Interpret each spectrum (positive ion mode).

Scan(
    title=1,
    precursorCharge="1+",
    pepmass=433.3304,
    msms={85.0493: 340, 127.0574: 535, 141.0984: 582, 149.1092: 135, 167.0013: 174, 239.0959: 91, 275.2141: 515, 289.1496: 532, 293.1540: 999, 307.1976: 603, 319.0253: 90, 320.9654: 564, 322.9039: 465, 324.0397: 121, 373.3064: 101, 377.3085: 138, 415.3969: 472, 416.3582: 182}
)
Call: Best ion formula, uncertain: C27H45O4+. This scan alone may not settle the call. Some main peaks are unassigned, so the spectrum may be mixed. RT = 40.0 min

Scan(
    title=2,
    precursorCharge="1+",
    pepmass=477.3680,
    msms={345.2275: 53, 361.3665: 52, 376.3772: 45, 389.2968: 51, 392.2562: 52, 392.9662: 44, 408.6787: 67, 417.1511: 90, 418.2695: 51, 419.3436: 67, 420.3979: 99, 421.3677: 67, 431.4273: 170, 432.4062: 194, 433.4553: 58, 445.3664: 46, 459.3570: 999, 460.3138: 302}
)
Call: Best ion formula, uncertain: C28H49N2O4+. RT = 40.2 min.
Peaks:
  459.3570 = C28H47N2O3+ loss of H2O
  421.3677 = C27H49O3+ loss of CN2O

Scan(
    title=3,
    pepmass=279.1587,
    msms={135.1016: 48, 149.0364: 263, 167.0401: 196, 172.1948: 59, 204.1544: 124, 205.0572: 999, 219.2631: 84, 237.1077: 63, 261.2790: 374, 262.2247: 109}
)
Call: Best ion formula, uncertain: C16H23O4+. This scan alone may not settle the call. Some main peaks are unassigned, so the spectrum may be mixed. RT = 40.3 min

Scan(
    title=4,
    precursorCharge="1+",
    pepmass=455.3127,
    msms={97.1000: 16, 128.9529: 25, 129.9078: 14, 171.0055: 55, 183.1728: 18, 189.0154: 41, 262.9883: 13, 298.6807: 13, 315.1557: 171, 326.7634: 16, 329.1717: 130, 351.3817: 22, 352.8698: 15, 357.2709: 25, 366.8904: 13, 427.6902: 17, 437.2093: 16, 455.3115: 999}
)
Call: Best ion formula, uncertain: C27H44NaO4+. Another ion of the same compound would help confirm this. RT = 40.3 min.
Peaks:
  455.3115 = precursor
  329.1717 = C18H26NaO4+ loss of C9H18
  315.1557 = C17H24NaO4+ loss of C10H20
  189.0154 = C8H6NaO4+

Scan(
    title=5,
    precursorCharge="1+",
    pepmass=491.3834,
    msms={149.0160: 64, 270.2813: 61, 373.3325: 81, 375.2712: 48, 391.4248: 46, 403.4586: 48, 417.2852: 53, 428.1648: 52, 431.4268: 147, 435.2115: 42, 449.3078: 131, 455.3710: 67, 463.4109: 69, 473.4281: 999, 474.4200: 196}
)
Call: Best ion formula, uncertain: C29H51N2O4+. This scan alone may not settle the call. Some main peaks are unassigned, so the spectrum may be mixed. RT = 40.6 min

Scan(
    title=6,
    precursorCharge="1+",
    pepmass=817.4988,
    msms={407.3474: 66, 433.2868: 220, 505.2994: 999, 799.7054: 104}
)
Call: Best ion formula, uncertain: C44H75NaO10P+. This scan alone may not settle the call. RT = 40.7 min

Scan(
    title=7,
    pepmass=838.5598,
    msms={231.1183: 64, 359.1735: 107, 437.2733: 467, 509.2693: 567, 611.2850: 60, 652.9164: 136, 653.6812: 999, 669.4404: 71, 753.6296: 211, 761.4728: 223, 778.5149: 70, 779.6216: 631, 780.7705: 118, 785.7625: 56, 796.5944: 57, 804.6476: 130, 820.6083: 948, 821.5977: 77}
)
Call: Best ion formula, uncertain: C46H81NO10P+. This scan alone may not settle the call. Some main peaks are unassigned, so the spectrum may be mixed. RT = 40.7 min

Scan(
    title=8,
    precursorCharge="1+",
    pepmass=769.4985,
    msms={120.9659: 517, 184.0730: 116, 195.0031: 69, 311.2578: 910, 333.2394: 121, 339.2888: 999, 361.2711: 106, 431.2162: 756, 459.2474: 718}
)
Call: Best ion formula, uncertain: C40H75NaO10P+. RT = 40.8 min.
Peaks:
  459.2474 = C21H41NaO7P+
  431.2162 = C19H37NaO7P+
  361.2711 = C21H38NaO3+
  339.2888 = C21H39O3+
  333.2394 = C19H34NaO3+
  311.2578 = C19H35O3+
  195.0031 = C3H9NaO6P+
  184.0730 = C9H12O4+•

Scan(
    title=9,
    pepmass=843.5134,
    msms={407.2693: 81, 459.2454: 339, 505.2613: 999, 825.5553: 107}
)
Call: Best ion formula, uncertain: C46H77NaO10P+. This scan alone may not settle the call. Some main peaks are unassigned, so the spectrum may be mixed. RT = 40.9 min

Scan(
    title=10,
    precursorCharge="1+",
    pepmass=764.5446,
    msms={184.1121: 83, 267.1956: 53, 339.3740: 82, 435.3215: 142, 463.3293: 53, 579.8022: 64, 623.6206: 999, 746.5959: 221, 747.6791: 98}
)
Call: Best ion formula, uncertain: C40H79NO10P+. This scan alone may not settle the call. Some main peaks are unassigned, so the spectrum may be mixed. RT = 40.9 min

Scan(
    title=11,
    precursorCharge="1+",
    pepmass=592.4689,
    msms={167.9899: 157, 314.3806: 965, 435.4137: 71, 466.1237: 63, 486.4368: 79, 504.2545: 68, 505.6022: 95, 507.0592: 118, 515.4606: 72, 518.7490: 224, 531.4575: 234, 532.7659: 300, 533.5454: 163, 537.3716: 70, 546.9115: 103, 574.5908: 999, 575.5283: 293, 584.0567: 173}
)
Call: Ion formula C32H67NO6P+; adduct and structure open. This scan alone may not settle the call. Some main peaks are unassigned, so the spectrum may be mixed. RT = 41.0 min

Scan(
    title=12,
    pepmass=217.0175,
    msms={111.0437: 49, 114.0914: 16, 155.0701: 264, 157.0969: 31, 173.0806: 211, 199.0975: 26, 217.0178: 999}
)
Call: Low-mass fragments fit 111.0437 C6H7O2+. RT = 41.0 min

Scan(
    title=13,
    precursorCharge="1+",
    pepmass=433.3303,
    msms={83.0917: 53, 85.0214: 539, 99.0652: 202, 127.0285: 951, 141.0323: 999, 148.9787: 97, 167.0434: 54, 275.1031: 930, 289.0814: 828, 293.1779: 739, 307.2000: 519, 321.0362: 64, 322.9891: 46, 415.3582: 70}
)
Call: Best ion formula, uncertain: C27H45O4+. This scan alone may not settle the call. Some main peaks are unassigned, so the spectrum may be mixed. RT = 41.1 min

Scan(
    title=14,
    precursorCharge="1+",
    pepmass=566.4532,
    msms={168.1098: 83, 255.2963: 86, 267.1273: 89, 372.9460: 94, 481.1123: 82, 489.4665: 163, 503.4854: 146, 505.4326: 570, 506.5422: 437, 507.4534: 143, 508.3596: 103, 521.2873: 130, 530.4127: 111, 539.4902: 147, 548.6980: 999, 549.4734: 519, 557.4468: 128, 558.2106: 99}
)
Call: Ion formula C30H65NO6P+; adduct and structure open. This scan alone may not settle the call. RT = 41.2 min

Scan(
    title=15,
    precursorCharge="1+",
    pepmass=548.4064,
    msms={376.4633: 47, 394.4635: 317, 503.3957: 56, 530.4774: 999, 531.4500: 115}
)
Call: Best ion formula, uncertain: C29H59NO6P+. This scan alone may not settle the call. Some main peaks are unassigned, so the spectrum may be mixed. RT = 41.3 min

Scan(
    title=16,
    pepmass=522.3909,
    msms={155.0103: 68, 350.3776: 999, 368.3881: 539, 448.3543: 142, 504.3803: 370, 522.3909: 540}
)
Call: Tentatively the lipid LPE O-22:1 (C27H56NO6P, [M+H]+). RT = 41.4 min.
Peaks:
  522.3909 = precursor
  504.3803 = C27H55NO5P+ loss of H2O
  448.3543 = C24H51NO4P+ loss of C3H6O2
  368.3881 = C24H50NO+ loss of C3H7O5P
  350.3776 = C24H48N+ loss of C3H9O6P
  155.0103 = C3H8O5P+

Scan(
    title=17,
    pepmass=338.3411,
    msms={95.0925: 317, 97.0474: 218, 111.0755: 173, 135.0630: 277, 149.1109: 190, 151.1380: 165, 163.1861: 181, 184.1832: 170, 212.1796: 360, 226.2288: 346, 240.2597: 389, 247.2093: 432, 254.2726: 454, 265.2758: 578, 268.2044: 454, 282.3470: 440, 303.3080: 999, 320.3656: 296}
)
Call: Best ion formula, uncertain: C22H44NO+. This scan alone may not settle the call. RT = 41.5 min

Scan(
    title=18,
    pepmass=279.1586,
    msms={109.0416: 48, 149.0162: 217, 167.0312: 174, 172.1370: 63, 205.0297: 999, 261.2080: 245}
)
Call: Ion formula C16H23O4+; adduct and structure open. This scan alone may not settle the call. Some main peaks are unassigned, so the spectrum may be mixed. RT = 41.5 min

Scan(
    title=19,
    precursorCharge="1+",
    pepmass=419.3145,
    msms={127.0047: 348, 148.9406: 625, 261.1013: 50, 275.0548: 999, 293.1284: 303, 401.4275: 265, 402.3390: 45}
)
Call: Best ion formula, uncertain: C26H43O4+. Some main peaks are unassigned, so the spectrum may be mixed. RT = 41.6 min

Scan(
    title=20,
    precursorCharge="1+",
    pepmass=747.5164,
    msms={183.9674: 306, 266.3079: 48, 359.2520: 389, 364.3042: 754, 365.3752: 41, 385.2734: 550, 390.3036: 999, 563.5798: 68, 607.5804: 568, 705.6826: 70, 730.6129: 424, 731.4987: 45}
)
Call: Best ion formula, uncertain: C40H76O10P+. Another ion of the same compound would help confirm this. Some main peaks are unassigned, so the spectrum may be mixed. RT = 41.6 min

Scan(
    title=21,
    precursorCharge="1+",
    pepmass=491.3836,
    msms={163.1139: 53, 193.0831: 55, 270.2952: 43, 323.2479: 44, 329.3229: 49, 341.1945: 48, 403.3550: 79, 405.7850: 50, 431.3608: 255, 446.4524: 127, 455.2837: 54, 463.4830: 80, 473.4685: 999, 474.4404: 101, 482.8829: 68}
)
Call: Best ion formula, uncertain: C29H51N2O4+. This scan alone may not settle the call. Some main peaks are unassigned, so the spectrum may be mixed. RT = 41.7 min

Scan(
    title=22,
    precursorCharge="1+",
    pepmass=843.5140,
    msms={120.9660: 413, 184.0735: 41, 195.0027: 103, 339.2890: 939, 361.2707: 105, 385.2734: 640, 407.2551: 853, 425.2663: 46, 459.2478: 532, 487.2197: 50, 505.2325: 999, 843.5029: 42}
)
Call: Best ion formula, uncertain: C46H77NaO10P+. RT = 41.8 min.
Peaks:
  487.2197 = C25H37NaO6P+
  459.2478 = C21H41NaO7P+
  385.2734 = C25H37O3+
  361.2707 = C21H38NaO3+
  339.2890 = C21H39O3+
  195.0027 = C3H9NaO6P+

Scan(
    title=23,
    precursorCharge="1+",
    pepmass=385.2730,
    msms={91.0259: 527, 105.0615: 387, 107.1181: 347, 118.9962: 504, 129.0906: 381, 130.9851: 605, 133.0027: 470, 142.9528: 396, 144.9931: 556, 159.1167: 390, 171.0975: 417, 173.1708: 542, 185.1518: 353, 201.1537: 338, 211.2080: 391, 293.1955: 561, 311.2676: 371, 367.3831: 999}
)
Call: Ion formula C25H37O3+; adduct and structure open. This scan alone may not settle the call. Some main peaks are unassigned, so the spectrum may be mixed. RT = 41.9 min

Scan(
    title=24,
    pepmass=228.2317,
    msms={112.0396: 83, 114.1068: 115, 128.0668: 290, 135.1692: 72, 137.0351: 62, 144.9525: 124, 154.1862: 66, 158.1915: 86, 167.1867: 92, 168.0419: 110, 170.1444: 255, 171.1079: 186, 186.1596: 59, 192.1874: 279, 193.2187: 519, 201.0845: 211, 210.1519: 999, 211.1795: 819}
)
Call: Best ion formula, uncertain: C14H30NO+. RT = 42.0 min

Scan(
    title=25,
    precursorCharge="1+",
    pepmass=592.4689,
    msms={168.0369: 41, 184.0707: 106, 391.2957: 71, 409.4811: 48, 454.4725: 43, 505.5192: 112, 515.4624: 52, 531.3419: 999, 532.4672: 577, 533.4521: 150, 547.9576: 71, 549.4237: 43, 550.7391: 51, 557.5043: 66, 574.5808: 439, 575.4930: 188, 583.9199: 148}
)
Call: Best ion formula, uncertain: C32H67NO6P+. RT = 42.0 min

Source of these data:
Species: Homo sapiens
MS platform: LTQ Orbitrap Velos
Treatment: icMERS-CoV infection
Material: Calu-3 2B4 cells
Time: 0 hours
Method: lipidomics, positive mode
Dataset: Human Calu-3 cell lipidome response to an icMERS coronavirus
